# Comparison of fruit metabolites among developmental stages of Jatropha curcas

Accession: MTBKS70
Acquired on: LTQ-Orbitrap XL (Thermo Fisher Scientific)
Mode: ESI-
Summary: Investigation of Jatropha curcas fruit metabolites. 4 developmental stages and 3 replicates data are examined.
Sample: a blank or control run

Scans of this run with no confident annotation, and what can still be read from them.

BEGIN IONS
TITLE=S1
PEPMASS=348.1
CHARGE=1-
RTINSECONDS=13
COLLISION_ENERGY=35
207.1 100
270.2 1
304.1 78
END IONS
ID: Tentatively Ampicillin, CC1(C)SC2C(NC(=O)C(N)c3ccccc3)C(=O)N2C1C(=O)O or a related isomer (C16H19N3O4S, [M-H]-). (p = 0.65).
Ranked candidates for C16H19N3O4S [M-H]-: Ampicillin, CC1(C)SC2C(NC(=O)C(N)c3ccccc3)C(=O)N2C1C(=O)O, p=32%; Penicillin T, CC1(C)SC2C(NC(=O)Cc3ccc(N)cc3)C(=O)N2C1C(=O)O, p=5%; something else, p=63%

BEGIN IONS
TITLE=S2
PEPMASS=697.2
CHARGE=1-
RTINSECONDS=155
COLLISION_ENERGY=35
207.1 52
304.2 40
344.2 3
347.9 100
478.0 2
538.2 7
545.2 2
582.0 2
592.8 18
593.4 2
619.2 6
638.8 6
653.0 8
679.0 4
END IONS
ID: Tentative composition C32H37N6O8S2-. Another ion of the same compound would help confirm this.

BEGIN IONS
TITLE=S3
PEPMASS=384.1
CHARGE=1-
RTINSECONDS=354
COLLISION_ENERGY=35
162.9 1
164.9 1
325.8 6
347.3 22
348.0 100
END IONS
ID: Likely inorganic or metal-containing ion. (p = 0.65)

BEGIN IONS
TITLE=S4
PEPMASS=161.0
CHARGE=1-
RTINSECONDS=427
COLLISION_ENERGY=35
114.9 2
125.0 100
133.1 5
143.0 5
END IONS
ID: Tentative composition C6H3Cl2O-. Possibly formed in the source.

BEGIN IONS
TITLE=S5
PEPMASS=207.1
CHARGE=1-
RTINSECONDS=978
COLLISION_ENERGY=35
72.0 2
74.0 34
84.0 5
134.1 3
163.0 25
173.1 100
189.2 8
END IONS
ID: Tentative composition C10H11N2OS-. Possibly formed in the source.

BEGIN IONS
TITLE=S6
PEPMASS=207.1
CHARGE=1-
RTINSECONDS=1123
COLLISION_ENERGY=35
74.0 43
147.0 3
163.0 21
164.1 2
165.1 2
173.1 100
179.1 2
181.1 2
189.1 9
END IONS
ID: Tentative composition C10H11N2OS-. Possibly formed in the source.

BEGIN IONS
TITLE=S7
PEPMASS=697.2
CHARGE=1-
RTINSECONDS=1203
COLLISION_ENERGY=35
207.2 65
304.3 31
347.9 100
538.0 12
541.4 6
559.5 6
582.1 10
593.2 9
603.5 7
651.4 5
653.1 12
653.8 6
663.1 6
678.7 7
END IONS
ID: Tentatively Ampicillin, CC1(C)SC2C(NC(=O)C(N)c3ccccc3)C(=O)N2C1C(=O)O or a related isomer (C16H19N3O4S, [2M-H]-). Another ion of the same compound would help confirm this. (p = 0.55)

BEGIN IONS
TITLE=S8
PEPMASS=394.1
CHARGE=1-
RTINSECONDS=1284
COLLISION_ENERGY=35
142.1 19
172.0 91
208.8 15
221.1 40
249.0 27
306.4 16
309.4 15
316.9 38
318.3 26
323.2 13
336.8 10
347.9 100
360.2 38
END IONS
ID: Tentative composition C17H20N3O6S-. Another ion of the same compound would help confirm this.

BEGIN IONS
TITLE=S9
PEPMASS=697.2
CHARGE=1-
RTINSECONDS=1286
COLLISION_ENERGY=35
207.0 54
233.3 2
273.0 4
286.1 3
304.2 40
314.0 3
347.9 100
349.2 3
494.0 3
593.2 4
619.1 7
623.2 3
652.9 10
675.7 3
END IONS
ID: Tentative composition C32H37N6O8S2-. Another ion of the same compound would help confirm this.

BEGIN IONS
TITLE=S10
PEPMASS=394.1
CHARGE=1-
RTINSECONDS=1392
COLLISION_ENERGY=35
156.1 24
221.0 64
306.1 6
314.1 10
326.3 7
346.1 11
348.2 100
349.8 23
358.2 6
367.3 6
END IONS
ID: Tentative composition C17H20N3O6S-. Another ion of the same compound would help confirm this.

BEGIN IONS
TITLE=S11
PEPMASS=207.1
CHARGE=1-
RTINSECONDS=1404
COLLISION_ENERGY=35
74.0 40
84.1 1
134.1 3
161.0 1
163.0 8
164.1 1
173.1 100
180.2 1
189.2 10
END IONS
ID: Tentative composition C10H11N2OS-. Possibly formed in the source.

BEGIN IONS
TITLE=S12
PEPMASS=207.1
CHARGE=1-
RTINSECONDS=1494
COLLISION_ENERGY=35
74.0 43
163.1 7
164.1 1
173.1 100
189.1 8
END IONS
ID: Tentative composition C10H11N2OS-. Possibly formed in the source.

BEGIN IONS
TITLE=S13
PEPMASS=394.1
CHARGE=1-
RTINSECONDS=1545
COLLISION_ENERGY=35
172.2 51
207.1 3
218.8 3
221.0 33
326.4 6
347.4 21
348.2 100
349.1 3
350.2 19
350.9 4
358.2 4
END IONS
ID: Tentative composition C17H20N3O6S-. Another ion of the same compound would help confirm this.

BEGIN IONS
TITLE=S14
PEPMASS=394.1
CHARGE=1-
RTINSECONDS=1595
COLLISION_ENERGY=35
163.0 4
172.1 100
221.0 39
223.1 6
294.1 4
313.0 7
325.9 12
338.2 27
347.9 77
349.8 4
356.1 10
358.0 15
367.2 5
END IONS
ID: Tentative composition C17H20N3O6S-. Another ion of the same compound would help confirm this. (p = 0.79)

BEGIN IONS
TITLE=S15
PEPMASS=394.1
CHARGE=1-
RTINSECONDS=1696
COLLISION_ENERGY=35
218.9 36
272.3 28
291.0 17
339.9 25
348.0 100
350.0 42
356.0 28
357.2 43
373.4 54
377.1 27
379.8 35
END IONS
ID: Tentative composition C17H20N3O6S-. Another ion of the same compound would help confirm this.

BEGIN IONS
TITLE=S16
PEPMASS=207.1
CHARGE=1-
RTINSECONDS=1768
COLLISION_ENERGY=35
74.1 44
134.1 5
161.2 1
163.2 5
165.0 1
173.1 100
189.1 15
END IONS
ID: Tentative composition C10H11N2OS-. Possibly formed in the source.

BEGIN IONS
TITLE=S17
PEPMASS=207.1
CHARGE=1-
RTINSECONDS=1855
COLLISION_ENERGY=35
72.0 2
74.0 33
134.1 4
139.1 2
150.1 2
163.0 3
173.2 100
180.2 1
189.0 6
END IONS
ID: Tentative composition C10H11N2OS-. Possibly formed in the source.

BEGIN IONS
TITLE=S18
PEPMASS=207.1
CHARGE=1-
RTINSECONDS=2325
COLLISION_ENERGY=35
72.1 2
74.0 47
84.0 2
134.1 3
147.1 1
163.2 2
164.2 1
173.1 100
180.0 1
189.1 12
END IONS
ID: Tentative composition C10H11N2OS-. Possibly formed in the source.

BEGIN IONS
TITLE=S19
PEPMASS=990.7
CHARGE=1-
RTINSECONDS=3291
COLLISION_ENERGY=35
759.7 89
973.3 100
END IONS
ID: Tentative composition C56H97NO11P-. A better scan would help confirm this.
